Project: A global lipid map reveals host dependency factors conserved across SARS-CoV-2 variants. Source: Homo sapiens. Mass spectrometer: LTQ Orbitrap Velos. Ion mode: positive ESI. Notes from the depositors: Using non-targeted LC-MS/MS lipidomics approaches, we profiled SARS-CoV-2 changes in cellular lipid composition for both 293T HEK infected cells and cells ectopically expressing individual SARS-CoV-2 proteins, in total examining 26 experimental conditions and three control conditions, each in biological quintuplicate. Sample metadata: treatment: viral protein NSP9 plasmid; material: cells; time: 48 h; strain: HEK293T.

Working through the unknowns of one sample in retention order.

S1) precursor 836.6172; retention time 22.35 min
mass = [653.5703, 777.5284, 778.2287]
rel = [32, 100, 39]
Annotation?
Best ion formula, uncertain: C46H88NNaO8P+. This scan alone may not settle the call.

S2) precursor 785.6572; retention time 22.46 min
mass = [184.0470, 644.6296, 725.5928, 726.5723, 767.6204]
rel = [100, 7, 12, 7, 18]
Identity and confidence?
Best ion formula, uncertain: C45H90N2O6P+. This scan alone may not settle the call.

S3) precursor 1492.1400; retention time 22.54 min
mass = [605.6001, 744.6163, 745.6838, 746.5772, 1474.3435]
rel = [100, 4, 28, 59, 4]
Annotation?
Composition C82H161N2O16P2+; not identified further. Another ion of the same compound would help confirm this. Much of the strong signal is not assigned to this ion.

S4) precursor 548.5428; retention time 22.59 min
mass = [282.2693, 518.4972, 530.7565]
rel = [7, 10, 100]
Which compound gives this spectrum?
Composition C36H70NO2+; not identified further. This scan alone may not settle the call. Much of the strong signal is not assigned to this ion.

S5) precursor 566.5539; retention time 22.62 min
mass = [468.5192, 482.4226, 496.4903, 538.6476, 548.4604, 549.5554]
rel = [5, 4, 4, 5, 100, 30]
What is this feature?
Best ion formula, uncertain: C36H72NO3+. Much of the strong signal is not assigned to this ion.

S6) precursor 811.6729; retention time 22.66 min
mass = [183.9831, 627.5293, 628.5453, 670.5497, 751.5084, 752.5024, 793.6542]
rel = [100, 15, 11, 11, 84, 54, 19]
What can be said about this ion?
Best ion formula, uncertain: C47H92N2O6P+. This scan alone may not settle the call. Much of the strong signal is not assigned to this ion.

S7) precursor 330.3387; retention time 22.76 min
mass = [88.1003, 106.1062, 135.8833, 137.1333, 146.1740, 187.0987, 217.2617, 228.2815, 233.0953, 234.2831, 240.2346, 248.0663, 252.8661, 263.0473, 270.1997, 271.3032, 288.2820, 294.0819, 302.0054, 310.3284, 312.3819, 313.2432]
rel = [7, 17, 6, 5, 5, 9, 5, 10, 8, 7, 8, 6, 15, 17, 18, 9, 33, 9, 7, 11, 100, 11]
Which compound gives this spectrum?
Best ion formula, uncertain: C20H44NO2+. Much of the strong signal is not assigned to this ion.

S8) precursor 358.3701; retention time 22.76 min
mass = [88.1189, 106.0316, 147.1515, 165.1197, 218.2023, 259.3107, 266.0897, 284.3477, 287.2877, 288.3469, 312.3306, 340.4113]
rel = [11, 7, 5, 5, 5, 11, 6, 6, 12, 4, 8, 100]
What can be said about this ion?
Best ion formula, uncertain: C22H48NO2+.

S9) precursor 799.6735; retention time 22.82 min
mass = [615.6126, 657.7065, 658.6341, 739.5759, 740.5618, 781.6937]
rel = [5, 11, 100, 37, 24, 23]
ann = ["C42H79O2+", "C45H89N2+", "", "", "", ""]
What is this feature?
C46H92N2O6P+; most likely C46H91N2O6P as [M+H]+. No structure assigned. This scan alone may not settle the call. Estimated probability 0.81.

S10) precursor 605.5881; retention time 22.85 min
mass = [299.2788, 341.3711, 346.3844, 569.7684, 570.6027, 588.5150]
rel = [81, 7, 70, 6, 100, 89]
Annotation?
Likely inorganic or metal-containing ion. This scan alone may not settle the call. Estimated probability 0.78.

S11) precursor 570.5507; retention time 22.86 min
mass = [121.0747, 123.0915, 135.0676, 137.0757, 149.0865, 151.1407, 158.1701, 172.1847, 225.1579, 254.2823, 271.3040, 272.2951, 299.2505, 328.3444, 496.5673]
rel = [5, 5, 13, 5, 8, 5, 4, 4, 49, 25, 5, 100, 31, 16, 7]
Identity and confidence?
Best ion formula, uncertain: C35H72NO4+. This scan alone may not settle the call.

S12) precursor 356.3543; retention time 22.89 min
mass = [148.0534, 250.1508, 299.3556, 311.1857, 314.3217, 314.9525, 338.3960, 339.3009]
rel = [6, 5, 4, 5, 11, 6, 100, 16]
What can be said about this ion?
Best ion formula, uncertain: C22H46NO2+. Much of the strong signal is not assigned to this ion.

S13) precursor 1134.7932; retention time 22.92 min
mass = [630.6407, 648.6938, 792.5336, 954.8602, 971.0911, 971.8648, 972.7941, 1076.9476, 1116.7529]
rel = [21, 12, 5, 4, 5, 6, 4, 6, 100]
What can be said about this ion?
Best ion formula, uncertain: C60H112NO18+. This scan alone may not settle the call.

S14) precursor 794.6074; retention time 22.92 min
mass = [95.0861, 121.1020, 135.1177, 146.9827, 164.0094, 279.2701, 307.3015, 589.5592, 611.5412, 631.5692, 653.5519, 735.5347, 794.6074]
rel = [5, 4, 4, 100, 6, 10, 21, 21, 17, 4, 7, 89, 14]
ann = ["C7H11+", "C9H13+", "C10H15+", "C2H5NaO4P+", "C2H8NNaO4P+", "C19H35O+", "C21H39O+", "C39H73O3+", "", "", "", "C41H77NaO7P+ (C3H9N lost)", "C44H86NNaO7P+ (precursor)"]
What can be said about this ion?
Tentatively the lipid PC O-36:2 (C44H86NO7P, [M+Na]+). Estimated probability 0.65.

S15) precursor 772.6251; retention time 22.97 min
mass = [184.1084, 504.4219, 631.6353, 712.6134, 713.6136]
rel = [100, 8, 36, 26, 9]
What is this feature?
Best ion formula, uncertain: C44H87NO7P+.

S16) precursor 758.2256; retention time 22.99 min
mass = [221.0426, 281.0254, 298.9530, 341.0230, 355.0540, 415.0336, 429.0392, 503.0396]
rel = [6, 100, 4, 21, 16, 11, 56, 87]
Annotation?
Likely siloxane background ion. This scan alone may not settle the call. Estimated probability 0.93.

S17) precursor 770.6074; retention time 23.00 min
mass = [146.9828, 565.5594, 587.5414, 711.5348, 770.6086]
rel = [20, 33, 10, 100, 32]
ann = ["C2H5NaO4P+", "C37H73O3+", "", "C39H77NaO7P+ (C3H9N lost)", "C42H86NNaO7P+ (precursor)"]
Which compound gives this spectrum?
C42H86NNaO7P+; most likely C42H86NO7P as [M+Na]+. No structure assigned. Class: Glycerophospholipids. Estimated probability 0.87.

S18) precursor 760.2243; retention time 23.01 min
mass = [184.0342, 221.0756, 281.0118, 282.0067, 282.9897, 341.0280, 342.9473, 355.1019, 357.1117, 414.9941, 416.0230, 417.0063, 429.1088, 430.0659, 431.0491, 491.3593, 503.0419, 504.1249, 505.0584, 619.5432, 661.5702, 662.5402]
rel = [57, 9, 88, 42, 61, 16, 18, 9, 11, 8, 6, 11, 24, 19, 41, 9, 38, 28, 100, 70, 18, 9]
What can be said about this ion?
Likely siloxane background ion. This scan alone may not settle the call. Estimated probability 0.93.

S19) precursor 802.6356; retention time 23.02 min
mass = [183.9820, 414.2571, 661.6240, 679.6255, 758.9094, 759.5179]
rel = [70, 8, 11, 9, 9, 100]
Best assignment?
Best ion formula, uncertain: C45H89NO8P+. Much of the strong signal is not assigned to this ion.

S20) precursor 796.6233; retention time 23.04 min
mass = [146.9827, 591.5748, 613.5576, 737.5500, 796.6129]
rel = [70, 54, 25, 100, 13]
ann = ["C2H5NaO4P+", "C39H75O3+", "", "C41H79NaO7P+ (C3H9N lost)", ""]
Which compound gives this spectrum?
Best ion formula, uncertain: C44H88NNaO7P+. Estimated probability 0.80.

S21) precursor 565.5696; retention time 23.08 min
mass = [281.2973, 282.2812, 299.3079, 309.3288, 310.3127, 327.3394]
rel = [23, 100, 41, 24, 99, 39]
ann = ["C18H37N2+", "C18H36NO+", "C18H39N2O+", "C20H41N2+", "C20H40NO+", "C20H43N2O+"]
Annotation?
[M+H]+ of C36H72N2O2; probably N-[2-(hexadecanoylamino)ethyl]octadecanamide, CCCCCCCCCCCCCCCCCC(=O)NCCNC(=O)CCCCCCCCCCCCCCC or a near isomer. Class: Fatty Acyls. Estimated probability 0.73.
Structure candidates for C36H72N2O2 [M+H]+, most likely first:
N-[2-(hexadecanoylamino)ethyl]octadecanamide, CCCCCCCCCCCCCCCCCC(=O)NCCNC(=O)CCCCCCCCCCCCCCC 0.73
other 0.27

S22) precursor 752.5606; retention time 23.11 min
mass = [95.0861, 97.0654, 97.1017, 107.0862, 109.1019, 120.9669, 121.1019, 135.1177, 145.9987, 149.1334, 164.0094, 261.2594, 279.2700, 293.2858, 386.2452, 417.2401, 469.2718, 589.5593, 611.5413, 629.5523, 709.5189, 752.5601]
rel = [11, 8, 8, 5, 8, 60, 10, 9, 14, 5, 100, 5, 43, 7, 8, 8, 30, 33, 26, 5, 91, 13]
ann = ["C7H11+", "C6H9O+", "C7H13+", "C8H11+", "C8H13+", "", "C9H13+", "C10H15+", "C2H6NNaO3P+", "C11H17+", "C2H8NNaO4P+", "C19H33+", "C19H35O+", "C20H37O+", "C18H38NNaO4P+", "C19H39NaO6P+", "C23H43NaO6P+", "C39H73O3+", "C39H72NaO3+", "C39H74NaO4+", "C39H75NaO7P+ (C2H5N lost)", "C41H80NNaO7P+ (precursor)"]
Annotation?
C41H80NNaO7P+; most likely C41H80NO7P as [M+Na]+. No structure assigned. Class: Glycerophospholipids. This scan alone may not settle the call. Estimated probability 0.85.
